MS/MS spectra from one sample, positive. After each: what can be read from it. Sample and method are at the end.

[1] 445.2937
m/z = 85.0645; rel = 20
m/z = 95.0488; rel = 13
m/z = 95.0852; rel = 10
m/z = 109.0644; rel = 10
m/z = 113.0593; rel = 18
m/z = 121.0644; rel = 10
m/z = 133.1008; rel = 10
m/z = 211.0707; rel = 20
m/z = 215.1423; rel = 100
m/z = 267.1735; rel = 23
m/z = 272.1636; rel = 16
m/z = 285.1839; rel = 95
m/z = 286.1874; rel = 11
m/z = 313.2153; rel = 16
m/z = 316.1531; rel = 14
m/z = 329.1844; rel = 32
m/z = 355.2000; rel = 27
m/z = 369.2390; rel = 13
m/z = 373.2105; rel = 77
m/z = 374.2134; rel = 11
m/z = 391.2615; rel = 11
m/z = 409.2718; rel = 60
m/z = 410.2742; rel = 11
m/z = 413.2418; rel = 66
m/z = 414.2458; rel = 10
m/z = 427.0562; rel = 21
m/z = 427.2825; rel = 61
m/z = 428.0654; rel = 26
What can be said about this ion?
Ion C27H41O5+, likely [M+H]+ of C27H40O5; structure open. Eluted at 5.4 min.
Peaks:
  85.0645 C5H9O+
  95.0488 C6H7O+
  95.0852 C7H11+
  109.0644 C7H9O+
  113.0593 C6H9O2+
  121.0644 C8H9O+
  133.1008 C10H13+
  215.1423 C15H19O+
  267.1735 C19H23O+
  285.1839 C19H25O2+
  313.2153 C21H29O2+
  391.2615 C27H35O2+
  409.2718 C27H37O3+
  427.2825 C27H39O4+

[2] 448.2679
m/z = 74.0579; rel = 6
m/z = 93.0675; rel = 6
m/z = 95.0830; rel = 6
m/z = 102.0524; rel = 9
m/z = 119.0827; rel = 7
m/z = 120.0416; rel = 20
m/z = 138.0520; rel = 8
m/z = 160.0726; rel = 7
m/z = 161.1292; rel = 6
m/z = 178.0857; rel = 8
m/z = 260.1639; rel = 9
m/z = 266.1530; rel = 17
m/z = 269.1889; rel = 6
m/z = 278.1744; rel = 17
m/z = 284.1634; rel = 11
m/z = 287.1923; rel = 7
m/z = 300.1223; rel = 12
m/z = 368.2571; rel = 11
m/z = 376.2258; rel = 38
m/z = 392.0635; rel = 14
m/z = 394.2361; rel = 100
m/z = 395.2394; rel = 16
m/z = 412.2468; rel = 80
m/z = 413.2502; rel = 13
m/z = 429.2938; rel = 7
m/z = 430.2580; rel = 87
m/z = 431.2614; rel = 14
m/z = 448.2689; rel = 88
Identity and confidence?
Tentative composition C25H38NO6+. A better scan would help confirm this. Eluted at 5.4 min.
Peaks:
  178.0857 C10H12NO2+
  260.1639 C16H22NO2+
  269.1889 C19H25O+
  278.1744 C16H24NO3+
  284.1634 C18H22NO2+
  368.2571 C24H34NO2+
  376.2258 C25H30NO2+
  394.2361 C25H32NO3+
  412.2468 C25H34NO4+
  430.2580 C25H36NO5+
  448.2689 C25H38NO6+ (precursor)

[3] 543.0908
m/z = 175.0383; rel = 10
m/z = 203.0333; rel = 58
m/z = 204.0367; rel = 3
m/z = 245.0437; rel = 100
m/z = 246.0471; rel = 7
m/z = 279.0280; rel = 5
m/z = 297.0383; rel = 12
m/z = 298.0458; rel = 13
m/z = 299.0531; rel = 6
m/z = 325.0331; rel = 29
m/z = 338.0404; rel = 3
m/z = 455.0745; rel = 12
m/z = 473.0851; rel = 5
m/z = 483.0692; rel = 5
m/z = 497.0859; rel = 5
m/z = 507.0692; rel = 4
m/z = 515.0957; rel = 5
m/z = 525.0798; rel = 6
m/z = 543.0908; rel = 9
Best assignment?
Ion C29H19O11+, likely [M+H]+ of C29H18O11; structure open. Eluted at 5.1 min.
Peaks:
  175.0383 C10H7O3+
  203.0333 C11H7O4+
  245.0437 C13H9O5+
  297.0383 C16H9O6+
  298.0458 C16H10O6+•
  299.0531 C16H11O6+
  325.0331 C17H9O7+
  455.0745 C26H15O8+
  473.0851 C26H17O9+
  483.0692 C27H15O9+
  497.0859 C28H17O9+
  515.0957 C28H19O10+
  525.0798 C29H17O10+
  543.0908 C29H19O11+ (precursor)

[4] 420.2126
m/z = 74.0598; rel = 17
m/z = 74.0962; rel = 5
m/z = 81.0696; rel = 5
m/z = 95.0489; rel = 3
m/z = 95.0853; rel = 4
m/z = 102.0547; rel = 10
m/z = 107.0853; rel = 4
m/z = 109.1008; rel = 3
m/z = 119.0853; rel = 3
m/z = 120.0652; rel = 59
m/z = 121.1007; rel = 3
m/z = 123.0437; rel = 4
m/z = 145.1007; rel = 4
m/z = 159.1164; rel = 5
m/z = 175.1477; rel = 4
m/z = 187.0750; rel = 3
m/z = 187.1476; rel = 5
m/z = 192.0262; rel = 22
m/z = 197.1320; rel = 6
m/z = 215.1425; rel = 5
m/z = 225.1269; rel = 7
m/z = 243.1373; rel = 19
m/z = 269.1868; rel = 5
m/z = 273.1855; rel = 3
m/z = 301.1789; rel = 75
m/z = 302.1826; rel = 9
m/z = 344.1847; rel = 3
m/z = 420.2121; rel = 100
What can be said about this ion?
Ion C24H31NNaO4+, likely [M+Na]+ of C24H31NO4; structure open. Eluted at 5.3 min.
Peaks:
  74.0598 C3H8NO+
  74.0962 C4H12N+
  81.0696 C6H9+
  95.0489 C6H7O+
  95.0853 C7H11+
  102.0547 C4H8NO2+
  107.0853 C8H11+
  119.0853 C9H11+
  120.0652 C4H10NO3+
  123.0437 C7H7O2+
  145.1007 C11H13+
  159.1164 C12H15+
  175.1477 C13H19+
  187.0750 C12H11O2+
  187.1476 C14H19+
  192.0262 C7H7NNaO4+
  197.1320 C15H17+
  215.1425 C15H19O+
  225.1269 C16H17O+
  243.1373 C16H19O2+
  269.1868 C17H26NaO+
  301.1789 C19H25O3+
  344.1847 C20H26NO4+
  420.2121 C24H31NNaO4+ (precursor)

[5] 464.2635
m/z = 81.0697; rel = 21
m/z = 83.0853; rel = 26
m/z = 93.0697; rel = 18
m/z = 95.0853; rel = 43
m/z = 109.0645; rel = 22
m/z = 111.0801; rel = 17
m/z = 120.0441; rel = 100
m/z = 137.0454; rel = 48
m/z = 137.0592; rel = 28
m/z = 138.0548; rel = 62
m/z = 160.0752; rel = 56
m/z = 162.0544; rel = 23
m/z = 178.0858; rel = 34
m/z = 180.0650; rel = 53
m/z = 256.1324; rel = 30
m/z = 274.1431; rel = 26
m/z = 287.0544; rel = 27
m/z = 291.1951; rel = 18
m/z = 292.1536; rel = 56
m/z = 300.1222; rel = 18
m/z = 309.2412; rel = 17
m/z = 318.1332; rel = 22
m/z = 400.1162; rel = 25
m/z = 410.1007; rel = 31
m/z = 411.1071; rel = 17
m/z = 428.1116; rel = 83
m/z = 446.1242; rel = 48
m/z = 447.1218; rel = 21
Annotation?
Tentative composition C25H38NO7+. A better scan would help confirm this. Eluted at 5.3 min.
Peaks:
  81.0697 C6H9+
  83.0853 C6H11+
  93.0697 C7H9+
  95.0853 C7H11+
  109.0645 C7H9O+
  111.0801 C7H11O+
  120.0441 C7H6NO+
  137.0592 C8H9O2+
  138.0548 C7H8NO2+
  160.0752 C10H10NO+
  162.0544 C9H8NO2+
  178.0858 C10H12NO2+
  180.0650 C9H10NO3+
  256.1324 C16H18NO2+
  274.1431 C16H20NO3+
  291.1951 C18H27O3+
  292.1536 C16H22NO4+
  309.2412 C19H33O3+
  318.1332 C17H20NO5+

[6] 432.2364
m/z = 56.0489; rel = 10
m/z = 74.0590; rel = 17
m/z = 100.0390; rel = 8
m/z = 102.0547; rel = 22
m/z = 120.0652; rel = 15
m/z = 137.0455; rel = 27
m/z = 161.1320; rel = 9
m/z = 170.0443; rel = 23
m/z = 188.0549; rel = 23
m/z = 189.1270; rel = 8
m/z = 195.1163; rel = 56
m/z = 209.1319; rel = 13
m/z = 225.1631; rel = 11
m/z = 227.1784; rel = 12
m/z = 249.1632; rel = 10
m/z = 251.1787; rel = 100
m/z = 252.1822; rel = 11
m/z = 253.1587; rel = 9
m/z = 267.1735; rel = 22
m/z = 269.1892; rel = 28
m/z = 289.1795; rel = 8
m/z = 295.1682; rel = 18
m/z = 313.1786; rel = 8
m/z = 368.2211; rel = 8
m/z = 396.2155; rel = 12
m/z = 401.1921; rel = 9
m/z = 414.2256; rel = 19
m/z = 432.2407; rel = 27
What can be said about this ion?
Ion C24H34NO6+, likely [M+H]+ of C24H33NO6; structure open. A better scan would help confirm this. Eluted at 5.1 min.
Peaks:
  56.0489 C3H6N+
  74.0590 C3H8NO+
  100.0390 C4H6NO2+
  102.0547 C4H8NO2+
  120.0652 C4H10NO3+
  161.1320 C12H17+
  170.0443 C7H8NO4+
  188.0549 C7H10NO5+
  189.1270 C13H17O+
  195.1163 C15H15+
  209.1319 C16H17+
  225.1631 C17H21+
  227.1784 C17H23+
  249.1632 C19H21+
  251.1787 C19H23+
  253.1587 C18H21O+
  267.1735 C19H23O+
  269.1892 C19H25O+
  289.1795 C18H25O3+
  295.1682 C20H23O2+
  313.1786 C20H25O3+
  368.2211 C23H30NO3+
  396.2155 C24H30NO4+
  414.2256 C24H32NO5+
  432.2407 C24H34NO6+ (precursor)

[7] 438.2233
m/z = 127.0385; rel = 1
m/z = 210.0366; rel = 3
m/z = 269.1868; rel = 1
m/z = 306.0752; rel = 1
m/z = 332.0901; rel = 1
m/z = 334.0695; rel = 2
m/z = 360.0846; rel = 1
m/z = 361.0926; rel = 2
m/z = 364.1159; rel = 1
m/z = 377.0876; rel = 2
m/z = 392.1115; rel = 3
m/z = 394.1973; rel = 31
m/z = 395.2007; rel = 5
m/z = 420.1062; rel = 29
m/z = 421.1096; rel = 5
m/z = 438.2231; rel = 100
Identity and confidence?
Composition C24H33NNaO5+; not identified further. A better scan would help confirm this. Eluted at 5.3 min.

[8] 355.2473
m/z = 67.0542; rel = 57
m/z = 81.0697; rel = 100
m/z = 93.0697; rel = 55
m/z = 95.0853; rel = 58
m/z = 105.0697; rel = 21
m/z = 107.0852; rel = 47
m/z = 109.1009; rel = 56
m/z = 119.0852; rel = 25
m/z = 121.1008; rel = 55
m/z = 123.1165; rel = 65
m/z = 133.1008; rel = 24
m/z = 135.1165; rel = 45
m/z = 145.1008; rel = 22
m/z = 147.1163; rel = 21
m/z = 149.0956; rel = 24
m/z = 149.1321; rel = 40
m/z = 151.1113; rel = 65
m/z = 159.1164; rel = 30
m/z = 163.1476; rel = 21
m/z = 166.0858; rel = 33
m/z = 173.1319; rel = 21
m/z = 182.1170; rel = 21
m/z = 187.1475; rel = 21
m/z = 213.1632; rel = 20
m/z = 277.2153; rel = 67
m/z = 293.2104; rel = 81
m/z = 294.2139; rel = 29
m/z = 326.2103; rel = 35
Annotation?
Tentative composition C20H35O5+. A better scan would help confirm this. Eluted at 5.0 min.
Peaks:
  67.0542 C5H7+
  81.0697 C6H9+
  93.0697 C7H9+
  95.0853 C7H11+
  105.0697 C8H9+
  107.0852 C8H11+
  109.1009 C8H13+
  119.0852 C9H11+
  123.1165 C9H15+
  133.1008 C10H13+
  135.1165 C10H15+
  145.1008 C11H13+
  147.1163 C11H15+
  149.0956 C10H13O+
  149.1321 C11H17+
  151.1113 C10H15O+
  159.1164 C12H15+
  163.1476 C12H19+
  173.1319 C13H17+
  187.1475 C14H19+
  277.2153 C18H29O2+
  293.2104 C18H29O3+

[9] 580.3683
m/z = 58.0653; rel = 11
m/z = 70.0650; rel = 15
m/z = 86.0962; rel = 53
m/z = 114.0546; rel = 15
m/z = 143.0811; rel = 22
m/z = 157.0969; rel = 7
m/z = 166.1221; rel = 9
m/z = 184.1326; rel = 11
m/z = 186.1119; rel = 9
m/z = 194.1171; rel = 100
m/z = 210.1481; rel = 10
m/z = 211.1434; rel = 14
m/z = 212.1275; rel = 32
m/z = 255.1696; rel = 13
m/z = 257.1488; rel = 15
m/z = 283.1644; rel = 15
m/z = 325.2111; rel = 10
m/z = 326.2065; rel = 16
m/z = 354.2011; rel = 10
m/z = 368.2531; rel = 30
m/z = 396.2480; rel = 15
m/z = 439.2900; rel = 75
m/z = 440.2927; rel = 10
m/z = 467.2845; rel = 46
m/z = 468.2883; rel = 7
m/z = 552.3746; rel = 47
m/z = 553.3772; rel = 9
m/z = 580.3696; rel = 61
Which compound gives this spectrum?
[M+H]+ of C29H49N5O7; probably destruxin B2, CC(C)CC1OC(=O)CCNC(=O)C(C)N(C)C(=O)C(C(C)C)N(C)C(=O)C(C(C)C)NC(=O)C2CCCN2C1=O or a near isomer. Likely class: Peptidomimetics. Eluted at 5.4 min.
Peaks:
  58.0653 C3H8N+
  70.0650 C4H8N+
  86.0962 C5H12N+
  114.0546 C5H8NO2+
  143.0811 C6H11N2O2+
  157.0969 C7H13N2O2+
  166.1221 C10H16NO+
  184.1326 C10H18NO2+
  186.1119 C9H16NO3+
  194.1171 C11H16NO2+
  210.1481 C12H20NO2+
  211.1434 C11H19N2O2+
  212.1275 C11H18NO3+
  255.1696 C13H23N2O3+
  257.1488 C12H21N2O4+
  283.1644 C14H23N2O4+
  325.2111 C17H29N2O4+
  326.2065 C16H28N3O4+
  354.2011 C17H28N3O5+
  368.2531 C19H34N3O4+
  396.2480 C20H34N3O5+
  439.2900 C22H39N4O5+
  467.2845 C23H39N4O6+
  552.3746 C28H50N5O6+
  580.3696 C29H50N5O7+ (precursor)

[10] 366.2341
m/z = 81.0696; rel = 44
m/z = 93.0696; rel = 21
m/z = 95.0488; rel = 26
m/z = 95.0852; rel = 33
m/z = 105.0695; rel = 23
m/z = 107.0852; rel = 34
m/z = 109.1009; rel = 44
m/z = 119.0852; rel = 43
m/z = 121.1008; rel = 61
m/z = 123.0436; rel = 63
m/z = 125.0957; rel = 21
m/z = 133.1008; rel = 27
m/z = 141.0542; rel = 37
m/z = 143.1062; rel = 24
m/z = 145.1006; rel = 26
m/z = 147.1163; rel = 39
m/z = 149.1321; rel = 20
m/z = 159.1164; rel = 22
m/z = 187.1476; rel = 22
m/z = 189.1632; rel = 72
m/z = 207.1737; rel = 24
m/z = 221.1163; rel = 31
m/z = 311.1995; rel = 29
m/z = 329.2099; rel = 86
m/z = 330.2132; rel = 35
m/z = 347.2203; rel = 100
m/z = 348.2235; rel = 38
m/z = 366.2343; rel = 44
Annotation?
Tentative composition C21H33O5+. The selected precursor is its M+1 isotope peak. Eluted at 5.2 min.

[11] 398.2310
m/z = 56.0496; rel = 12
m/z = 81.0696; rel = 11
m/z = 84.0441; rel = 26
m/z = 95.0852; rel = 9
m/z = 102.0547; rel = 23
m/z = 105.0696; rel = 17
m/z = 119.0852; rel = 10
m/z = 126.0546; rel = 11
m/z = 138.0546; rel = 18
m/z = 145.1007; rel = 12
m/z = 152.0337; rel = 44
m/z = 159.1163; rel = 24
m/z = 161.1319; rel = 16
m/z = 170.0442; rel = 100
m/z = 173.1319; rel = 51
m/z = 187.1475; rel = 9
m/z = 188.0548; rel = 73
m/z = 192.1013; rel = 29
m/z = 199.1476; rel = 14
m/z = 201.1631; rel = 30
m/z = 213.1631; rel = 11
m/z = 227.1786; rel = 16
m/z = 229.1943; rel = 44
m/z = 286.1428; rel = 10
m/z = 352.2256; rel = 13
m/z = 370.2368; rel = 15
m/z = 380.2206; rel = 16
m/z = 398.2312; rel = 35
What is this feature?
Ion C24H32NO4+, likely [M+H]+ of C24H31NO4; structure open. Eluted at 5.4 min.
Chance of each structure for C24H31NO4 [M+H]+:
  CC=CC=CC1C=CC2CC(C)CCC2C1(C)C(=O)c1c(O)[nH]c(C(C)=O)c1O: 8%
  Altercrasin E, CC=CC1C=C2C=CC3CC(C)CCC3C2(C)C(=O)C12C(=O)NC(C(C)O)C2=O: 5%
  other: 87%
Peaks:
  56.0496 C3H6N+
  81.0696 C6H9+
  84.0441 C4H6NO+
  95.0852 C7H11+
  102.0547 C4H8NO2+
  105.0696 C8H9+
  119.0852 C9H11+
  126.0546 C6H8NO2+
  138.0546 C7H8NO2+
  145.1007 C11H13+
  152.0337 C7H6NO3+
  159.1163 C12H15+
  161.1319 C12H17+
  170.0442 C7H8NO4+
  173.1319 C13H17+
  187.1475 C14H19+
  192.1013 C11H14NO2+
  199.1476 C15H19+
  201.1631 C15H21+
  213.1631 C16H21+
  227.1786 C17H23+
  229.1943 C17H25+
  286.1428 C17H20NO3+
  352.2256 C23H30NO2+
  370.2368 C23H32NO3+
  380.2206 C24H30NO3+
  398.2312 C24H32NO4+ (precursor)

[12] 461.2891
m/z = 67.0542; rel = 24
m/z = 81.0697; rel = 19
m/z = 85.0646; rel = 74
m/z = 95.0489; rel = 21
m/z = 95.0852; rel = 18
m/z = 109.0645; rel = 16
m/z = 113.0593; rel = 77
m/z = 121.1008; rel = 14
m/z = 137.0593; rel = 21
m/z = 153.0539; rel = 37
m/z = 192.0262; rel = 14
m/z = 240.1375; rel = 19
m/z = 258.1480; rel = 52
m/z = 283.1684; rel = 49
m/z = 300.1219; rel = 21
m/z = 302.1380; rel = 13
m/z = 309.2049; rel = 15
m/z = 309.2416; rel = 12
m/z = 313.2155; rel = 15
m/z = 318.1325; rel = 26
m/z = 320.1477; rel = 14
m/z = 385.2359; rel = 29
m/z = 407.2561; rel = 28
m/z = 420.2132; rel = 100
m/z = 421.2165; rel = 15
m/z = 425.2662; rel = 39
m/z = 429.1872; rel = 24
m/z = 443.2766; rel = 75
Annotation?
Tentative composition C27H41O6+. Eluted at 5.3 min.
Peaks:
  67.0542 C5H7+
  81.0697 C6H9+
  85.0646 C5H9O+
  95.0489 C6H7O+
  95.0852 C7H11+
  109.0645 C7H9O+
  113.0593 C6H9O2+
  137.0593 C8H9O2+
  153.0539 C8H9O3+
  283.1684 C19H23O2+
  309.2049 C18H29O4+
  309.2416 C19H33O3+
  313.2155 C21H29O2+
  385.2359 C24H33O4+
  407.2561 C27H35O3+
  425.2662 C27H37O4+
  443.2766 C27H39O5+

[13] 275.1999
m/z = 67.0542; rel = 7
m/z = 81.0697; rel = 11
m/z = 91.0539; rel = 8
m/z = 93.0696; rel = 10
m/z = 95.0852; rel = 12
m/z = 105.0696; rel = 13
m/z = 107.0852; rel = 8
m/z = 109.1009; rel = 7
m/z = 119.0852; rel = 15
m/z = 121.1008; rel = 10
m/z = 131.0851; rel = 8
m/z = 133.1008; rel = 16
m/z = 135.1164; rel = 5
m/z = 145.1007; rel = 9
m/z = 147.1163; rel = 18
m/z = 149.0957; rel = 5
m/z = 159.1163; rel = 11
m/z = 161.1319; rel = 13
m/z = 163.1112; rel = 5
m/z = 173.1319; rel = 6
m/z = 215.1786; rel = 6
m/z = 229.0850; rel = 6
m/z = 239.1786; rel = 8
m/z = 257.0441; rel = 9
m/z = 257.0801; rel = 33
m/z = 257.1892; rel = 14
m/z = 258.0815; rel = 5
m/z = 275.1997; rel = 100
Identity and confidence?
Composition C18H27O2+; not identified further. Eluted at 5.1 min.
Peaks:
  67.0542 C5H7+
  81.0697 C6H9+
  91.0539 C7H7+
  93.0696 C7H9+
  95.0852 C7H11+
  105.0696 C8H9+
  107.0852 C8H11+
  109.1009 C8H13+
  119.0852 C9H11+
  131.0851 C10H11+
  133.1008 C10H13+
  135.1164 C10H15+
  145.1007 C11H13+
  147.1163 C11H15+
  149.0957 C10H13O+
  159.1163 C12H15+
  161.1319 C12H17+
  163.1112 C11H15O+
  173.1319 C13H17+
  215.1786 C16H23+
  239.1786 C18H23+
  257.1892 C18H25O+
  275.1997 C18H27O2+ (precursor)

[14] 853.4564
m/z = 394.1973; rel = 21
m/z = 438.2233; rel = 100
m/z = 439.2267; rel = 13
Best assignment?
Tentative composition C48H66N2NaO10+. Another ion of the same compound would help confirm this. Eluted at 5.3 min.
Peaks:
  394.1973 C22H29NNaO4+
  438.2233 C24H33NNaO5+

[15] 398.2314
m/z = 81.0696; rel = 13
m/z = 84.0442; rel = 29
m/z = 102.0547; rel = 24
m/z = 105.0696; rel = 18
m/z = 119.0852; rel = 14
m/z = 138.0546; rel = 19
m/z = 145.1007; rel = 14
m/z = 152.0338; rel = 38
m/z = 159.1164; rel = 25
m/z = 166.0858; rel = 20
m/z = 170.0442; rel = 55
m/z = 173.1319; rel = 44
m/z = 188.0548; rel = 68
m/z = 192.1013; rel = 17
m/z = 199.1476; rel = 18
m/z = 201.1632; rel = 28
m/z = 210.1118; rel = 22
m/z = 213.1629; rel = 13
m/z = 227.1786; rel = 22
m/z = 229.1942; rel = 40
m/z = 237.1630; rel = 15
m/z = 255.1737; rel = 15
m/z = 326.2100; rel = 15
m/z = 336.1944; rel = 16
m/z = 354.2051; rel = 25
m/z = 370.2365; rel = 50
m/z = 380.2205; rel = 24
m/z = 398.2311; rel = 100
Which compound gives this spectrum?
Ion C24H32NO4+, likely [M+H]+ of C24H31NO4; structure open. Likely class: Pyrrolines. Eluted at 5.1 min.
Chance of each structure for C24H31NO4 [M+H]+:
  Altercrasin E, CC=CC1C=C2C=CC3CC(C)CCC3C2(C)C(=O)C12C(=O)NC(C(C)O)C2=O: 15%
  CC=CC=CC1C=CC2CC(C)C=CC2C1(C)C(O)=C1C(=O)NC(C(C)O)C1=O (in silico): 10%
  other: 75%
Peaks:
  81.0696 C6H9+
  84.0442 C4H6NO+
  102.0547 C4H8NO2+
  105.0696 C8H9+
  119.0852 C9H11+
  138.0546 C7H8NO2+
  145.1007 C11H13+
  152.0338 C7H6NO3+
  159.1164 C12H15+
  166.0858 C9H12NO2+
  170.0442 C7H8NO4+
  173.1319 C13H17+
  192.1013 C11H14NO2+
  199.1476 C15H19+
  201.1632 C15H21+
  210.1118 C11H16NO3+
  213.1629 C16H21+
  227.1786 C17H23+
  229.1942 C17H25+
  237.1630 C18H21+
  255.1737 C18H23O+
  326.2100 C21H28NO2+
  336.1944 C22H26NO2+
  354.2051 C22H28NO3+
  370.2365 C23H32NO3+
  380.2205 C24H30NO3+
  398.2311 C24H32NO4+ (precursor)

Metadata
Sample origin: Alternaria
Acquired on: Q Exactive
Study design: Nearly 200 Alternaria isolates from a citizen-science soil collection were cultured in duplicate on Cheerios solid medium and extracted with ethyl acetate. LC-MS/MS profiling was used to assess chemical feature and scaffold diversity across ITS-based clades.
Time: 3 weeks
Material: fungal culture extract
Method: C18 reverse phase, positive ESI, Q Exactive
Extract: ethyl acetate
Study: Chemical and Genetic Fungal Diversity
Tags: LCMS, ALTERNARIA
